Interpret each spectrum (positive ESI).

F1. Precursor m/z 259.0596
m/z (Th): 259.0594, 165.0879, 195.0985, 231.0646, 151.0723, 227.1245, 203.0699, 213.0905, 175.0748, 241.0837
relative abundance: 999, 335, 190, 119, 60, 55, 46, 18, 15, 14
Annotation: The ion is C14H11O5+. A better scan would help confirm this. Elutes at 1.7 min.

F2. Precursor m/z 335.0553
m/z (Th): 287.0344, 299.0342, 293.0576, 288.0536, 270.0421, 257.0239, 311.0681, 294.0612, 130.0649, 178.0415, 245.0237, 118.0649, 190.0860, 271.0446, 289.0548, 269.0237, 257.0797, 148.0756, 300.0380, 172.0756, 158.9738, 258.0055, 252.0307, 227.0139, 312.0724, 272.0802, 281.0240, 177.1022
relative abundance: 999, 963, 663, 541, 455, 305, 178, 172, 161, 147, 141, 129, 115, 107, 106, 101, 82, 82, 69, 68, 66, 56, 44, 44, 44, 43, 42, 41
annotation: C12H13Cl2N2O2+ loss of CH4O2, C13H13Cl2N2O2+ loss of 2 H2O, C12H17Cl2NO3+•, -, -, C11H11Cl2N2O+ loss of C2H6O3, -, -, C9H8N+, C10H9ClN+, C10H11Cl2N2O+ loss of C3H6O3, C8H8N+, C11H12NO2+, -, -, C12H11Cl2N2O+ loss of CH6O3, -, C9H10NO+, -, C11H10NO+, -, -, -, C10H9Cl2N2+, -, -, C13H11Cl2N2O+ loss of 3 H2O, C10H13N2O+
Annotation: Likely formula C13H16Cl2N2O4 ([M+H]+, ion C13H17Cl2N2O4+). Class: Benzene and substituted derivatives. Elutes at 1.7 min.
Structure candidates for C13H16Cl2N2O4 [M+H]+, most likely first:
- CC(=O)Nc1ccc(C(O)C(CO)NC(=O)C(Cl)Cl)cc1: 50%
- not listed: 50%

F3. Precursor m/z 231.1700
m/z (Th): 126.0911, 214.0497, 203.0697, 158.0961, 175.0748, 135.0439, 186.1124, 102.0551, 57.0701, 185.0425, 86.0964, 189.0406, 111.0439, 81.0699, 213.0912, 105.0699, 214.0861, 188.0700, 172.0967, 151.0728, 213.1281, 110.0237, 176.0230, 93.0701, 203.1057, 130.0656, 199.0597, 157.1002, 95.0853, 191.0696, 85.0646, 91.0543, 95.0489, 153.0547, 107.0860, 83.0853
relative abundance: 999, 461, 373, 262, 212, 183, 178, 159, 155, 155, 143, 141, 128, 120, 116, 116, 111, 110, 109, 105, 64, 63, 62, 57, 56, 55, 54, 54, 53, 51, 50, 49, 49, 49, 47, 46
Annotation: Ion formula probably C11H23N2O3+. A better scan would help confirm this. Elutes at 1.7 min.

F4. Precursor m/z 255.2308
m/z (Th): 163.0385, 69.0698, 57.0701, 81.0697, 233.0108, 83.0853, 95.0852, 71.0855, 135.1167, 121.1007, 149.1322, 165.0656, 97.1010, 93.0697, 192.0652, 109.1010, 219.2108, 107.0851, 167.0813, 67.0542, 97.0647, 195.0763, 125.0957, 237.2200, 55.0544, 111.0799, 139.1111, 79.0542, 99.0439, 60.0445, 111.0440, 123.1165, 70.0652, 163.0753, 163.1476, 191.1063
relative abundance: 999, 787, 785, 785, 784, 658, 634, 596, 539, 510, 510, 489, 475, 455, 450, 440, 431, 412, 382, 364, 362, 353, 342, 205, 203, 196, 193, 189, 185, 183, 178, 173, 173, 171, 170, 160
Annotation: Neutral losses: H2O to 237.2200, 2 H2O to 219.2108. By mass alone: 139.1111 C9H15O+, 125.0957 C8H13O+, 123.1165 C9H15+, 111.0799 C7H11O+, 109.1010 C8H13+, 99.0439 C5H7O2+, 97.1010 C7H13+, 97.0647 C6H9O+, 95.0852 C7H11+, 83.0853 C6H11+, 81.0697 C6H9+, 71.0855 C5H11+, 69.0698 C5H9+, 67.0542 C5H7+, 57.0701 C4H9+, 55.0544 C4H7+. Elutes at 1.7 min.

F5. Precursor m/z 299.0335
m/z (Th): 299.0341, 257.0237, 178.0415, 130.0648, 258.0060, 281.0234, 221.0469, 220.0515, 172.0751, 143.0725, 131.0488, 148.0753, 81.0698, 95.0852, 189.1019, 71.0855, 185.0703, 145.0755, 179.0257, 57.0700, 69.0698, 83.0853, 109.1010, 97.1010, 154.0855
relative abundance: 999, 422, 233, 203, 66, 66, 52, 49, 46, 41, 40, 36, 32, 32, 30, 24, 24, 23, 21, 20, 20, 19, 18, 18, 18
annotation: C13H13Cl2N2O2+ (precursor), C11H11Cl2N2O+ loss of C2H2O, C10H9ClN+, C9H8N+, -, C13H11Cl2N2O+ loss of H2O, C11H10ClN2O+ loss of C2H3ClO, C12H11ClNO+ loss of CH2ClNO, C11H10NO+, -, C9H7O+, C9H10NO+, C6H9+, C7H11+, C11H13N2O+, C5H11+, C11H9N2O+, C9H9N2+, C10H8ClO+, C4H9+, C5H9+, C6H11+, -, -, C8H12NO2+
Annotation: Likely formula C13H12Cl2N2O2 ([M+H]+, ion C13H13Cl2N2O2+). Elutes at 1.7 min.

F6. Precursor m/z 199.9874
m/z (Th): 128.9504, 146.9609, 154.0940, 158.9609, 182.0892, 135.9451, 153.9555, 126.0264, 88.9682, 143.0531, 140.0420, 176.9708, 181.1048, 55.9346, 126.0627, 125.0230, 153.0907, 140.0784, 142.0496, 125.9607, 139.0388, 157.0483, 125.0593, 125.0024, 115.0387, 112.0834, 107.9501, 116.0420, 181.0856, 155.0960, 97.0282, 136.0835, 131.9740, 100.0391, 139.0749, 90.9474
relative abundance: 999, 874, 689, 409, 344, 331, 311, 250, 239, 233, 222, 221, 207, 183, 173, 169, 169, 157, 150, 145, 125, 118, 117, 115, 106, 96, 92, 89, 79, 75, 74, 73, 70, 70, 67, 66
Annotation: Probably not a sample metabolite as such: iron adduct ion, FeC5H8N2O3+. A better scan would help confirm this. Elutes at 1.7 min.

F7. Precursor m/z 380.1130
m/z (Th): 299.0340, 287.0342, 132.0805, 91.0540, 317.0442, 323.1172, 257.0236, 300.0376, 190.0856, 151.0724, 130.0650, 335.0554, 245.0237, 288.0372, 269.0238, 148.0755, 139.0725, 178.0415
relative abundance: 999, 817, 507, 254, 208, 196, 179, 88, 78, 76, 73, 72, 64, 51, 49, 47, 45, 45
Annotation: By mass alone: 132.0805 C9H10N+, 130.0650 C9H8N+, 91.0540 C7H7+. Formula candidates: C16H23NNaO6S+ (87% of fragment height). Elutes at 1.6 min.

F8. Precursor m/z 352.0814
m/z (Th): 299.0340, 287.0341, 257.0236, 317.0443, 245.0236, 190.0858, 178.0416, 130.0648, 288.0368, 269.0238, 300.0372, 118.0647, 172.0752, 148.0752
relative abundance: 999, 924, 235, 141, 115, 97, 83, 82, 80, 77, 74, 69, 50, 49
annotation: C13H13Cl2N2O2+ loss of 2 H2O + NH3, C12H13Cl2N2O2+ loss of CH7NO2, C11H11Cl2N2O+ loss of C2H9NO3, C13H15Cl2N2O3+ loss of H2O + NH3, C10H11Cl2N2O+, C11H12NO2+, C10H9ClN+, C9H8N+, -, C12H11Cl2N2O+ loss of CH9NO3, -, C8H8N+, C11H10NO+, C9H10NO+
Annotation: [M+NH4]+ of C13H16Cl2N2O4; best candidate, uncertain: CC(=O)Nc1ccc(C(O)C(CO)NC(=O)C(Cl)Cl)cc1. Class: Benzene and substituted derivatives. Elutes at 1.7 min.
Structure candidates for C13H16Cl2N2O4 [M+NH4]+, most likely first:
- CC(=O)Nc1ccc(C(O)C(CO)NC(=O)C(Cl)Cl)cc1: 67%
- CC(=O)Nc1cccc(C(O)C(CO)NC(=O)C(Cl)Cl)c1 (in silico): 3%
- not listed: 30%

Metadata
Source: Alternaria
Instrument: Q Exactive
Run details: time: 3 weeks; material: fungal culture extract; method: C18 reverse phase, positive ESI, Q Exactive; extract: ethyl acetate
Project: Chemical and Genetic Fungal Diversity
